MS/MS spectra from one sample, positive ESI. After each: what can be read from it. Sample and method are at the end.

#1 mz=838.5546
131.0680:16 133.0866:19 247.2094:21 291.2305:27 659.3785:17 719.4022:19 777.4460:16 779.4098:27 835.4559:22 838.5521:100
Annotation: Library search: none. Formula: undetermined. RT = 406 s

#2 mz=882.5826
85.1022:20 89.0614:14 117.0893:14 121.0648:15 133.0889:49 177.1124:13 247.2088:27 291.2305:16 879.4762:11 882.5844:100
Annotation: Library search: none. Formula: undetermined. By mass alone: 121.0648 C8H9O+. RT = 406 s

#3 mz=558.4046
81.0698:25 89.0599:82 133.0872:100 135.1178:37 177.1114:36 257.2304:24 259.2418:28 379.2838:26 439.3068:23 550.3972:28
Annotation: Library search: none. Formula: undetermined. By mass alone: 89.0599 C4H9O2+, 81.0698 C6H9+. Commonly read as 89.0599 (polyethylene glycol unit), though other structures fit. RT = 407 s

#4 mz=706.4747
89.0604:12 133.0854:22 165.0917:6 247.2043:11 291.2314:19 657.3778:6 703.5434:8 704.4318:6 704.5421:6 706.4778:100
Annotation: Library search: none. Candidate ion formulas, none certain: C36H68NO12+ 0.20. By mass alone: 165.0917 C10H13O2+, 89.0604 C4H9O2+. Commonly read as 89.0604 (polyethylene glycol unit), though other structures fit. RT = 410 s

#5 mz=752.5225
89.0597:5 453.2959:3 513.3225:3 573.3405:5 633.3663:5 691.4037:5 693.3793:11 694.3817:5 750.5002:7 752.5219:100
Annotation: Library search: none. Formula: undetermined. By mass alone: 89.0597 C4H9O2+. Commonly read as 89.0597 (polyethylene glycol unit), though other structures fit. RT = 414 s

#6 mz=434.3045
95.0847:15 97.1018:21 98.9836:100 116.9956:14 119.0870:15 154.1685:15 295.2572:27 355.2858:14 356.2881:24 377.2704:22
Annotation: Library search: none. Candidate ion formulas, none certain: C22H45NO5P+ 0.10. By mass alone: 97.1018 C7H13+, 95.0847 C7H11+. RT = 451 s

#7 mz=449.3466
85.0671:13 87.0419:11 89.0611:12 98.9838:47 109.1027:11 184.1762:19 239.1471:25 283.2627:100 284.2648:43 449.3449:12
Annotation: Ion formula probably C24H49O7+. RT = 453 s

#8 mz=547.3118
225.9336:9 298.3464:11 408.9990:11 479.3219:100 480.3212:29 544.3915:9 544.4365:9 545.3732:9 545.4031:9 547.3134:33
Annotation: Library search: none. Formula: undetermined. RT = 606 s

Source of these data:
Species: Homo sapiens
Mass spectrometer: maXis impact HD
Preparation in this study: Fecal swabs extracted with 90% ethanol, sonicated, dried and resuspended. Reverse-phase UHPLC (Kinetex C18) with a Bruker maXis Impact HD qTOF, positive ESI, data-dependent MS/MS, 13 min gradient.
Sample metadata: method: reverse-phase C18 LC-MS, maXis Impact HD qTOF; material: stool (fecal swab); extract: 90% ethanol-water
Data set: American Gut Phase 1 - Metabolomics
MassIVE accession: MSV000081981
